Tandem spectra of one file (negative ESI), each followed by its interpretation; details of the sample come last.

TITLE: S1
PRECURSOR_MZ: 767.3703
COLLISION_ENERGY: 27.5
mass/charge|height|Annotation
59.0137|716|C2H3O2-
71.0138|514|C3H3O2-
85.0294|222|C4H5O2-
89.0244|271|C3H5O3-
96.9600|131|
101.0244|291|C4H5O3-
113.0245|231|C5H5O3-
501.3069|102|C26H45O9-
663.3593|999|C32H55O14-
664.3625|198|
681.3691|559|C32H57O15- (C3H2O3 lost)
682.3736|109|
723.3802|395|C34H59O16- (CO2 lost)
724.3828|102|
//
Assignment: Best ion formula, uncertain: C35H59O18-.

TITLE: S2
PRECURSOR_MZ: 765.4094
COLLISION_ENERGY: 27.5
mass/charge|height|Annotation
71.0138|78|C3H3O2-
78.9859|72|CH3O2S-
79.9573|147|
80.9651|872|HO3S-
94.9808|207|CH3O3S-
101.0243|35|C4H5O3-
122.9757|41|C2H3O4S-
134.9757|65|C3H3O4S-
148.9914|74|C4H5O4S-
152.9863|72|C3H5O5S-
164.9862|154|C4H5O5S-
225.0072|274|C6H9O7S-
509.1685|42|
765.4095|999|C37H65O14S- precursor
//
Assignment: Best ion formula, uncertain: C37H65O14S-.

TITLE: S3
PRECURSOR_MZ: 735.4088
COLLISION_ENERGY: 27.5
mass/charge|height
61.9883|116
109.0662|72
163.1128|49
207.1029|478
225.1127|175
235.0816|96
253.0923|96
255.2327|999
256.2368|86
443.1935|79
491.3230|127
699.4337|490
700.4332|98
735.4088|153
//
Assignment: Losses from the precursor: HCl to 699.4337. Low-mass fragments fit 109.0662 C7H9O-. No formula scored well. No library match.

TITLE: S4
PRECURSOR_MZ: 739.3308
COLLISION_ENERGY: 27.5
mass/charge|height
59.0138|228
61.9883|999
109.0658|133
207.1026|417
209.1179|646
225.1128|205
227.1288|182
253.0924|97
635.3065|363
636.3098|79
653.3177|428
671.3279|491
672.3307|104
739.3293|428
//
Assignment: Low-mass fragments fit 109.0658 C7H9O-, 59.0138 C2H3O2-. No formula scored well. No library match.

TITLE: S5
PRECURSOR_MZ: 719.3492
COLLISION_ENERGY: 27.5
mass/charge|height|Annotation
59.0138|69|C2H3O2-
61.9883|127|
71.0138|54|C3H3O2-
83.0503|53|C5H7O-
101.0244|53|C4H5O3-
163.1128|47|C11H15O-
179.1077|80|C11H15O2-
197.1181|657|C11H17O3-
198.1216|48|
209.1181|676|C12H17O3-
227.1282|43|
687.3225|999|C33H51O15- (CH4O lost)
688.3262|200|
719.3503|284|C34H55O16- precursor
//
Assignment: Best ion formula, uncertain: C34H55O16-.

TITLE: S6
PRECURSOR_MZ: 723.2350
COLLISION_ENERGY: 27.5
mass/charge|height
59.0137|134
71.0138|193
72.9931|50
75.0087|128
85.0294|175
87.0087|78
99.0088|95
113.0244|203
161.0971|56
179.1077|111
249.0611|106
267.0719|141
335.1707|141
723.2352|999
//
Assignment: Low-mass fragments fit 113.0244 C5H5O3-, 99.0088 C4H3O3-, 87.0087 C3H3O3-, 85.0294 C4H5O2-, 75.0087 C2H3O3-, 72.9931 C2HO3-, 71.0138 C3H3O2-, 59.0137 C2H3O2-. Commonly read as 113.0244 (hexuronic acid or hexose fragment), though other structures fit. No formula scored well. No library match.

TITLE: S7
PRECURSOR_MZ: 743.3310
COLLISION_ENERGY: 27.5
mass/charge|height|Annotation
59.0137|275|C2H3O2-
71.0138|622|C3H3O2-
79.9573|153|
80.9651|422|HO3S-
85.0295|217|C4H5O2-
96.9600|627|HO4S-
101.0243|145|C4H5O3-
113.0244|372|C5H5O3-
115.0036|374|C4H3O4-
175.0247|595|C6H7O6-
254.9814|999|C6H7O9S-
713.3304|305|
713.8315|172|
743.3313|951|C36H55O14S- precursor
//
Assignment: Best ion formula, uncertain: C36H55O14S-.

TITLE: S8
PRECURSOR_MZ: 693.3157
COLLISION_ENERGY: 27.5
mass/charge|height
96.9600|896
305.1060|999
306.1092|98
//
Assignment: Tentative formulas, best first: C32H53O14S- (93% of fragment height). Under C32H53O14S-: assigned ions: 305.1060 C13H21O6S-, 96.9600 HO4S-. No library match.

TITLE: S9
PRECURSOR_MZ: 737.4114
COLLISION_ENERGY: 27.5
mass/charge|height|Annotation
59.0138|68|C2H3O2-
69.0345|44|C4H5O-
71.0137|54|C3H3O2-
89.0246|26|C3H5O3-
101.0243|35|C4H5O3-
113.0245|25|C5H5O3-
151.1128|29|C10H15O-
161.0974|45|C11H13O-
179.1075|72|C11H15O2-
197.1181|399|C11H17O3-
253.0929|26|C9H17O8-
277.2170|534|C18H29O2-
278.2209|48|
737.4110|999|C39H61O13- precursor
//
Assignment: Ion C39H61O13-, likely [M-H]- of C39H62O13; structure open.

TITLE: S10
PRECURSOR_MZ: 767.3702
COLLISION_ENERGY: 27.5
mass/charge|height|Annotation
59.0138|730|C2H3O2-
71.0138|617|C3H3O2-
73.0294|139|C3H5O2-
85.0295|286|C4H5O2-
89.0244|243|C3H5O3-
96.9601|238|
101.0244|316|C4H5O3-
113.0245|311|C5H5O3-
519.3159|145|
663.3593|999|C32H55O14-
664.3619|177|
681.3692|566|C32H57O15- (C3H2O3 lost)
682.3735|127|
723.3828|355|C34H59O16- (CO2 lost)
//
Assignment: Best ion formula, uncertain: C35H59O18-.

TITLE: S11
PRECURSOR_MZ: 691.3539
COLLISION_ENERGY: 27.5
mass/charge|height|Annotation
201.1130|232|C10H17O4-
209.1180|999|C12H17O3-
210.1214|68|
227.1287|154|C12H19O4-
253.0925|81|C9H17O8-
//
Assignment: Best ion formula, uncertain: C33H55O15-.

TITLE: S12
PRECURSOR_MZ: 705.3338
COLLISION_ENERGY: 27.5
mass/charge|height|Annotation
59.0138|49|C2H3O2-
61.9883|70|
87.0088|999|C3H3O3-
96.9601|201|
209.1182|70|C12H17O3-
687.3236|59|C33H51O15- (H2O lost)
705.3323|137|C33H53O16- precursor
//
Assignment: Best ion formula, uncertain: C33H53O16-.

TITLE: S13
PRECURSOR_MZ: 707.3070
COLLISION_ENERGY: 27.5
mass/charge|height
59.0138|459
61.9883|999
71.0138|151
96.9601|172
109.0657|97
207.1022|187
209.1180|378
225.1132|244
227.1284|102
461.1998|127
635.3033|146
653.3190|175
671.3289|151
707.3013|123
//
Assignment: Low-mass fragments fit 71.0138 C3H3O2-, 59.0138 C2H3O2-. No formula scored well. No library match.

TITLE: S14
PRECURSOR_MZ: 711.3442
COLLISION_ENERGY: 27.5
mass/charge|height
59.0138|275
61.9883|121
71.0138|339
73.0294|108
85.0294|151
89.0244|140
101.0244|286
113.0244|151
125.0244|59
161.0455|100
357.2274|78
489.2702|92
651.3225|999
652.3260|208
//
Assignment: Losses from the precursor: C2H4O2 to 651.3225. Low-mass fragments fit 125.0244 C6H5O3-, 113.0244 C5H5O3-, 101.0244 C4H5O3-, 89.0244 C3H5O3-, 85.0294 C4H5O2-, 73.0294 C3H5O2-, 71.0138 C3H3O2-, 59.0138 C2H3O2-. Commonly read as 113.0244 (hexuronic acid or hexose fragment), though other structures fit. No formula scored well. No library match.

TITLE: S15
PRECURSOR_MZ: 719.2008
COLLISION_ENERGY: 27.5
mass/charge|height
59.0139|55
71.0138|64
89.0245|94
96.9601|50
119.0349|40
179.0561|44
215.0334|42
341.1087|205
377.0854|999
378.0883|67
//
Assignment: Low-mass fragments fit 89.0245 C3H5O3-, 71.0138 C3H3O2-, 59.0139 C2H3O2-. No formula scored well. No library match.

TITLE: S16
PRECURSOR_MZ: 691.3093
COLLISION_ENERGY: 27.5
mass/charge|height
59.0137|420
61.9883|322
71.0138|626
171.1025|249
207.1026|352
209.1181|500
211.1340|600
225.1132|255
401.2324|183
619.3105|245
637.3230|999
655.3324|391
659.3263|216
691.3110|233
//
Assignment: Losses from the precursor: HCl to 655.3324. Low-mass fragments fit 71.0138 C3H3O2-, 59.0137 C2H3O2-. No formula scored well. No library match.

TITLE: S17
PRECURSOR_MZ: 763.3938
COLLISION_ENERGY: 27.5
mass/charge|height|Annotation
71.0138|82|C3H3O2-
78.9859|59|CH3O2S-
79.9573|127|
80.9651|727|HO3S-
94.9809|183|CH3O3S-
106.9808|35|C2H3O3S-
125.0243|36|C6H5O3-
134.9758|58|C3H3O4S-
148.9914|65|C4H5O4S-
152.9864|57|C3H5O5S-
164.9862|134|C4H5O5S-
206.9967|32|C6H7O6S-
225.0072|226|C6H9O7S-
763.3934|999|C37H63O14S- precursor
//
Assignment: A weak lead: SQDG 28:3;O2, C37H64O14S, [M-H]-.

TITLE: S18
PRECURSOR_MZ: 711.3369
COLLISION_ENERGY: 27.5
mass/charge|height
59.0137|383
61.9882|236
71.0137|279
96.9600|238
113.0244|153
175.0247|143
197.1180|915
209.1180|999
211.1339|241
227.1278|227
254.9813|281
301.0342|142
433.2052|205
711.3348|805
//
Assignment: Low-mass fragments fit 113.0244 C5H5O3-, 71.0137 C3H3O2-, 59.0137 C2H3O2-. Commonly read as 113.0244 (hexuronic acid or hexose fragment), though other structures fit. No formula scored well. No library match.

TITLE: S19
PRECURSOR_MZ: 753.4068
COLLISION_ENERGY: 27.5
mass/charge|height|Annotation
59.0137|133|C2H3O2-
109.0659|249|C7H9O-
163.1128|183|C11H15O-
197.1182|346|C11H17O3-
207.1025|720|C12H15O3-
209.1181|999|C12H17O3-
225.1130|289|C12H17O4-
227.1287|156|C12H19O4-
253.0925|267|C9H17O8-
289.1810|215|C18H25O3-
291.1961|116|C18H27O3-
307.1913|303|C18H27O4-
309.2069|474|C18H29O4-
753.4061|308|C39H61O14- precursor
//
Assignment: Ion C39H61O14-, likely [M-H]- of C39H62O14; structure open.

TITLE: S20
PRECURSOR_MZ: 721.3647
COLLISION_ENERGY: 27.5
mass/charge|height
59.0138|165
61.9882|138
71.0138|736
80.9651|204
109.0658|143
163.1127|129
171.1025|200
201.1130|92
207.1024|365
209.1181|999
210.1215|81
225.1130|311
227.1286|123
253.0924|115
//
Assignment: Low-mass fragments fit 109.0658 C7H9O-, 71.0138 C3H3O2-, 59.0138 C2H3O2-. No formula scored well. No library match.

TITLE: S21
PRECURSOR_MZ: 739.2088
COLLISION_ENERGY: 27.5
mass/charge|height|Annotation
79.9573|46|
96.9598|43|
151.0035|40|
227.0347|388|C13H7O4-
229.0504|116|C13H9O4-
255.0296|654|
256.0353|82|
257.0455|66|C14H9O5-
284.0324|776|C15H8O6-•
285.0401|999|C15H9O6-
286.0435|65|
287.0959|101|
739.2084|849|C33H39O19- precursor
//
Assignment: Likely Clitorin, CC1OC(OCC2OC(Oc3c(-c4ccc(O)cc4)oc4cc(O)cc(O)c4c3=O)C(OC3OC(C)C(O)C(O)C3O)C(O)C2O)C(O)C(O)C1O or a close isomer (C33H40O19, [M-H]-). Class: Flavonoids.
Possible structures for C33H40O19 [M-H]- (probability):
Clitorin, CC1OC(OCC2OC(Oc3c(-c4ccc(O)cc4)oc4cc(O)cc(O)c4c3=O)C(OC3OC(C)C(O)C(O)C3O)C(O)C2O)C(O)C(O)C1O: 0.20
Kaempferol 3-(2''-rhamnosylrutinoside), CC1OC(OC2C(OCC3OC(Oc4c(-c5ccc(O)cc5)oc5cc(O)cc(O)c5c4=O)C(O)C(O)C3O)OC(C)C(O)C2O)C(O)C(O)C1O: 0.06
CC1OC(OC2C(Oc3c(-c4ccc(O)cc4)oc4cc(O)cc(O)c4c3=O)OC(CO)C(O)C2OC2OC(C)C(O)C(O)C2O)C(O)C(O)C1O: 0.05
CC1OC(OC2C(C)OC(OCC3OC(Oc4c(-c5ccc(O)cc5)oc5cc(O)cc(O)c5c4=O)C(O)C(O)C3O)C(O)C2O)C(O)C(O)C1O: 0.03
none of these: 0.66

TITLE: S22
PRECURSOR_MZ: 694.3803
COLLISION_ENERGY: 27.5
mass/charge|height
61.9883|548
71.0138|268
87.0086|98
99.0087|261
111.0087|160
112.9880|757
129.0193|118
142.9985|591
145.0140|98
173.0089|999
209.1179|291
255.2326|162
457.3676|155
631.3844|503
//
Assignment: Low-mass fragments fit 142.9985 C5H3O5-, 111.0087 C5H3O3-, 99.0087 C4H3O3-, 87.0086 C3H3O3-, 71.0138 C3H3O2-. No formula scored well. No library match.

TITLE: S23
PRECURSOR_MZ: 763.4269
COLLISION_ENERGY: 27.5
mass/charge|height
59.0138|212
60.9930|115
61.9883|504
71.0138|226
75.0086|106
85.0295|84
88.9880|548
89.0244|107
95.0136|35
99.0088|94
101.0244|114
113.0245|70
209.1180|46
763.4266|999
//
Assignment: Low-mass fragments fit 113.0245 C5H5O3-, 101.0244 C4H5O3-, 99.0088 C4H3O3-, 95.0136 C5H3O2-, 89.0244 C3H5O3-, 85.0295 C4H5O2-, 75.0086 C2H3O3-, 71.0138 C3H3O2-, 59.0138 C2H3O2-. Commonly read as 89.0244 (lactate), though other structures fit. No formula scored well. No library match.

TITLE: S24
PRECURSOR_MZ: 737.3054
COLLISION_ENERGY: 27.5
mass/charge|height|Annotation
61.9883|151|
71.0138|142|C3H3O2-
78.9859|81|CH3O2S-
79.9573|458|
80.9651|999|HO3S-
94.9809|205|CH3O3S-
96.9600|107|HO4S-
164.9863|136|C4H5O5S-
211.1339|87|C12H19O3-
225.0074|233|C6H9O7S-
607.2794|276|
691.2995|184|C32H51O14S- (CH2O2 lost)
719.2934|154|
737.3051|569|C33H53O16S- precursor
//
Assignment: Best ion formula, uncertain: C33H53O16S-.

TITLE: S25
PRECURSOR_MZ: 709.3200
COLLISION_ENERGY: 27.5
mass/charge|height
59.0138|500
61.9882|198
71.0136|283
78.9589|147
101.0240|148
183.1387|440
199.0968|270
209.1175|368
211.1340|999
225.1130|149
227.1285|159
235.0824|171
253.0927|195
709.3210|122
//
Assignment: Low-mass fragments fit 101.0240 C4H5O3-, 71.0136 C3H3O2-, 59.0138 C2H3O2-. No formula scored well. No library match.

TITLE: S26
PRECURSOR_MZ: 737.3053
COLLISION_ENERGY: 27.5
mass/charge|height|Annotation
59.0138|139|C2H3O2-
61.9883|183|
71.0138|152|C3H3O2-
79.9573|783|
80.9651|999|HO3S-
94.9808|249|CH3O3S-
134.9756|96|C3H3O4S-
148.9910|96|C4H5O4S-
164.9858|183|C4H5O5S-
225.0071|365|C6H9O7S-
607.2784|235|
691.3004|237|C32H51O14S- (CH2O2 lost)
719.2955|355|C33H51O15S- (H2O lost)
737.3045|370|C33H53O16S- precursor
//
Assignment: Best ion formula, uncertain: C33H53O16S-.

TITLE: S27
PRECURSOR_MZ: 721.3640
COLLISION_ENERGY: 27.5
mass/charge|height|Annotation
59.0137|147|C2H3O2-
61.9883|228|
71.0138|104|C3H3O2-
96.9600|143|
99.0087|172|C4H3O3-
163.1127|127|C11H15O-
181.1231|184|C11H17O2-
199.1340|105|C11H19O3-
207.1023|257|C12H15O3-
209.1181|430|C12H17O3-
225.1130|347|C12H17O4-
243.1232|214|
689.3381|999|C33H53O15- (CH4O lost)
690.3441|216|
//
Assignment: Best ion formula, uncertain: C34H57O16-.

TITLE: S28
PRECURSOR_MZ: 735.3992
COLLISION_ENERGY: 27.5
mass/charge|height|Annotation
71.0138|85|C3H3O2-
78.9859|81|CH3O2S-
79.9574|133|
80.9651|854|HO3S-
94.9808|192|CH3O3S-
122.9762|64|C2H3O4S-
134.9760|57|C3H3O4S-
148.9912|68|C4H5O4S-
152.9862|76|C3H5O5S-
164.9862|131|C4H5O5S-
206.9967|40|C6H7O6S-
225.0071|188|C6H9O7S-
479.1588|39|C20H31O11S-
735.3987|999|C36H63O13S- precursor
//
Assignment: Ion C36H63O13S-, likely [M-H]- of C36H64O13S; structure open. Class: Glycerolipids.

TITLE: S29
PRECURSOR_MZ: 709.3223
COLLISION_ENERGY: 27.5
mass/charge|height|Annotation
59.0137|194|C2H3O2-
61.9884|58|
71.0138|71|C3H3O2-
113.0244|51|C5H5O3-
171.1029|50|C9H15O3-
207.1025|71|C12H15O3-
209.1181|999|C12H17O3-
210.1218|61|
227.1285|311|C12H19O4-
253.0923|68|
445.2080|100|C21H33O10-
637.3140|63|
671.3255|47|
709.3143|328|C33H54ClO14- precursor
//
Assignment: A weak lead: MGDG 24:4;O4, C33H54O14, [M+Cl]-.

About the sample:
Study organism: Camellia sinensis
Mass spectrometer: Q Exactive
Dataset: Reference metabolome of Camellia sinensis, several tissues, redundant spectra removed
